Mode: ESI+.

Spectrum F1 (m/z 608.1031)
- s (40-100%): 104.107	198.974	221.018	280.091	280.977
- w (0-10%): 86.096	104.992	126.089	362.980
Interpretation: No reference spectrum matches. Formula: undetermined. Small ions: 104.107 C5H14NO+, 86.096 C5H12N+. RT = 17.8 min

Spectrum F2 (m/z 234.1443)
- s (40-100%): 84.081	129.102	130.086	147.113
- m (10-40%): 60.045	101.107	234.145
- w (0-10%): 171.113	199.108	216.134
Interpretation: [M+H]+ of C9H19N3O4; a weak lead is Seryl-lysine, NCCCCC(NC(=O)C(N)CO)C(=O)O or something close to it. Confidence 0.53. RT = 19.8 min.
Candidates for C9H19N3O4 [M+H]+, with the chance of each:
Seryl-lysine, NCCCCC(NC(=O)C(N)CO)C(=O)O 46%
something else 54%

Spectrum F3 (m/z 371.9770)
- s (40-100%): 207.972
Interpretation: Likely inorganic or metal-containing ion. Confidence 0.80. RT = 19.5 min

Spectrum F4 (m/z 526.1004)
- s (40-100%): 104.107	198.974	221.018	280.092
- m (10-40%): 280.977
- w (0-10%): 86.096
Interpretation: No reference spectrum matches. Formula: undetermined. Small ions: 104.107 C5H14NO+, 86.096 C5H12N+. RT = 17.8 min

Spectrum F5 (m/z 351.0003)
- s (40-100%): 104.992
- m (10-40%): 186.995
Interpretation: Probably not a sample metabolite as such: salt cluster ion, C8H12O8Na5+. Confidence 0.93. RT = 17.6 min

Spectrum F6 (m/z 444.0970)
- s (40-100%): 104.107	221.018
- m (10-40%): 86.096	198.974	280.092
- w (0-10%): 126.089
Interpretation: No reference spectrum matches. Formula: undetermined. Small ions: 104.107 C5H14NO+, 86.096 C5H12N+. RT = 17.8 min

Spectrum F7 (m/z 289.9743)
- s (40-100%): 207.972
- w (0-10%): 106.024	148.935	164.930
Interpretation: Likely inorganic or metal-containing ion. Confidence 0.80. RT = 19.6 min

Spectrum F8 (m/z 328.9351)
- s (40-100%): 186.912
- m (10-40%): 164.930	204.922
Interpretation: Likely inorganic or metal-containing ion. Confidence 0.80. RT = 17.9 min

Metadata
Organism: Mus musculus
Mass spectrometer: Thermo Exactive Plus Orbitrap
Run details: method: HILIC, positive mode; time: 9 h; material: bone marrow-derived macrophages; genotype: wild type; treatment: cystine starvation; chromatography: HILIC; XBridge BEH Amide (150 x 2.1mm, 2.5um)
Data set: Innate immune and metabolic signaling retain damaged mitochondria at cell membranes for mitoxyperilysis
